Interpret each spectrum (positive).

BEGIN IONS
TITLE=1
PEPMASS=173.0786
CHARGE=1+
100.9555 11
101.0582 21 C5H9O2+ (C3H4O2 lost)
111.0422 58 C6H7O2+ (C2H6O2 lost)
113.9653 5
114.0132 6
129.0531 13 C6H9O3+ (C2H4O lost)
130.9742 5
131.9249 9
155.0679 23 C8H11O3+ (H2O lost)
173.0787 100 precursor
END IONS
Best ion formula, uncertain: C8H13O4+. The call may need more than this one scan. Estimated probability 0.84. RT = 3.0 min Collision energy 11.
Ranked candidates: 7% 6-(2-hydroxyethoxy)-6-oxohexanoic acid, O=C(O)CCCCC(=O)OCCO as [M+H-H2O]+; 6% 1,4-dioxecane-5,10-dione, O=C1CCCCC(=O)OCCO1 as [M+H]+; 87% not listed

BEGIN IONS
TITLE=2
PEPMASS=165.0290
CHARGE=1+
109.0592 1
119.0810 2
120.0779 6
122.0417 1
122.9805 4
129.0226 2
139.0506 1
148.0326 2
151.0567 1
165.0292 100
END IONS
Best ion formula, uncertain: C5H10O4P+. This scan alone may not settle the call. RT = 3.0 min Collision energy 11.

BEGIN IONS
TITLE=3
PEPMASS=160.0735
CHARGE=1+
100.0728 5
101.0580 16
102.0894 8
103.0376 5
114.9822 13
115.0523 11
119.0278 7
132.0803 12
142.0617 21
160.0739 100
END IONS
Best ion formula, uncertain: C10H10NO+. RT = 3.1 min Collision energy 10.

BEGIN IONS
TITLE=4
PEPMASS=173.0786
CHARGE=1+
100.9531 12
101.0585 58 C5H9O2+ (C3H4O2 lost)
111.0424 77 C6H7O2+ (C2H6O2 lost)
113.9753 14
114.0132 11
127.0738 15 C7H11O2+ (CH2O2 lost)
130.0947 13
131.9286 20
155.0681 47 C8H11O3+ (H2O lost)
173.0785 100 precursor
END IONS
Best ion formula, uncertain: C8H13O4+. The call may need more than this one scan. Estimated probability 0.84. RT = 3.6 min Collision energy 11.
Ranked candidates: 7% 6-(2-hydroxyethoxy)-6-oxohexanoic acid, O=C(O)CCCCC(=O)OCCO as [M+H-H2O]+; 6% 1,4-dioxecane-5,10-dione, O=C1CCCCC(=O)OCCO1 as [M+H]+; 87% not listed

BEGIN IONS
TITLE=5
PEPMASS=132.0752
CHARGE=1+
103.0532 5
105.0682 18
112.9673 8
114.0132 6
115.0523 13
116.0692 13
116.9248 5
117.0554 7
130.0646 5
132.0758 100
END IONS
Not annotated. RT = 3.6 min Collision energy 8.1.

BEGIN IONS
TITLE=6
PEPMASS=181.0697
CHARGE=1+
119.0585 7
123.0186 9
124.0484 55 C5H6N3O+ (C2H3NO lost)
126.9645 9
137.0805 5 C6H9N4+ (CO2 lost)
141.0492 4
154.0462 7 C5H6N4O2+•
163.0601 5 C7H7N4O+ (H2O lost)
163.0743 5
181.0694 100 precursor
END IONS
Best ion formula, uncertain: C7H9N4O2+. Estimated probability 0.78. RT = 3.6 min Collision energy 12.
Ranked candidates for C7H8N4O2 [M+H]+: 7% Theobromine, Cn1cnc2c1c(=O)[nH]c(=O)n2C; 5% Cn1c2ncnc-2c(O)n(C)c1=O; 4% Paraxanthine, Cn1c(O)nc2ncn(C)c2c1=O; 84% not listed

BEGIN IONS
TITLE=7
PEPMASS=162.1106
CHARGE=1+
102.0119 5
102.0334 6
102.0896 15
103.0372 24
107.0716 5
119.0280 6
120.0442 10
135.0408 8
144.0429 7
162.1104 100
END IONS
Best ion formula, uncertain: C7H16NO3+. RT = 3.8 min Collision energy 10.5.

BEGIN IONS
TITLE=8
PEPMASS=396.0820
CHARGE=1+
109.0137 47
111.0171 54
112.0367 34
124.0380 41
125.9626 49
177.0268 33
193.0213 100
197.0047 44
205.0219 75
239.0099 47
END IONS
Low-mass fragments fit 111.0171 C4H3N2O2+. RT = 3.8 min Collision energy 29.

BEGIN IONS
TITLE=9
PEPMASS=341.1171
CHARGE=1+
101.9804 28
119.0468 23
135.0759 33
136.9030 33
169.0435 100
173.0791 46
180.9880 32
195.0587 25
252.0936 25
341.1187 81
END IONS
Precursor loses C6H10O4 to 195.0587. RT = 3.9 min Collision energy 25.

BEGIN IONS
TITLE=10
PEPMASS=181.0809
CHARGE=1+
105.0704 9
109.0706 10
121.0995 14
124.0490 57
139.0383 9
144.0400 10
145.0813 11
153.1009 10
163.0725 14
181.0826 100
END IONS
Not annotated. RT = 4.1 min Collision energy 12.

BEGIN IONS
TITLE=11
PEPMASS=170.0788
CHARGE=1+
100.9528 9
113.0595 11
115.0532 9
122.0583 54 C7H8NO+ (CH4O2 lost)
123.0781 6
128.9639 6
142.0623 17
152.0686 100 C8H10NO2+ (H2O lost)
153.0717 20
170.0787 54 precursor
END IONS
Best ion formula, uncertain: C8H12NO3+. The call may need more than this one scan. Estimated probability 0.65. RT = 4.1 min Collision energy 11.
Ranked candidates for C8H11NO3 [M+H]+: 23% pyridoxine, Cc1ncc(CO)c(CO)c1O; 3% Norepinephrine, NCC(O)c1ccc(O)c(O)c1; 74% not listed

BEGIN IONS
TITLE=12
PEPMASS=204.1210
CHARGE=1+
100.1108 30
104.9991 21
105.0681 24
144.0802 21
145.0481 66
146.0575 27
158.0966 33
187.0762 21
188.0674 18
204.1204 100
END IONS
Best ion formula, uncertain: C9H18NO4+. RT = 4.1 min Collision energy 14.

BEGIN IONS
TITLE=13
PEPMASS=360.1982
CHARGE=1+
101.0214 2
102.0902 100 C5H12NO+
103.0915 5
113.0774 2
123.1153 26 C9H15+
128.1058 8 C7H14NO+
159.0260 5 C6H7O5+
160.0243 2
193.0115 3
360.1997 7 precursor
END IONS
Likely formula C17H29NO7 ([M+H]+, ion C17H30NO7+). Estimated probability 0.89. RT = 4.2 min Collision energy 26.
Ranked candidates for C17H29NO7 [M+H]+: 13% CC1(C)CC(OC(=O)CC(CC(=O)O)C(=O)O)CC(C)(C)N1CCO (in silico); 87% not listed

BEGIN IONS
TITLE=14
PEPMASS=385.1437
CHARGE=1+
105.0667 24
111.0431 29 C6H7O2+
155.0672 19
173.0778 42 C8H13O4+
174.0802 22
213.0701 100 C8H14NaO5+
217.1056 60 C10H17O5+
239.0850 32 C10H16NaO5+
240.0909 20
385.1439 87 precursor
END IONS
Likely formula C16H26O9 ([M+Na]+, ion C16H26NaO9+). Class: Carboxylic acids and derivatives. This scan alone may not settle the call. Estimated probability 0.93. RT = 4.3 min Collision energy 28.
Ranked candidates for C16H26O9 [M+Na]+: 17% O=C(O)CCCCC(=O)OCCOC(=O)CCCCC(=O)OCCO (in silico); 83% not listed

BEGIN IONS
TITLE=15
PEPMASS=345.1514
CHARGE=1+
101.0580 11 C5H9O2+
102.0901 45
111.0425 49 C6H7O2+
123.1139 8
127.0724 9
128.1050 9
155.0682 100 C8H11O3+
173.0786 50 C8H13O4+
217.1037 9 C10H17O5+
285.1191 8
END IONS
Best ion formula, uncertain: C16H25O8+. Estimated probability 0.67. RT = 4.3 min Collision energy 25.

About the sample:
Sample origin: Homo sapiens
Mass spectrometer: Agilent 6550 QTOF
This injection: method: RPLC positive mode; material: follicular fluid; fertility status: Control; sample source: Follicular fluid
Study: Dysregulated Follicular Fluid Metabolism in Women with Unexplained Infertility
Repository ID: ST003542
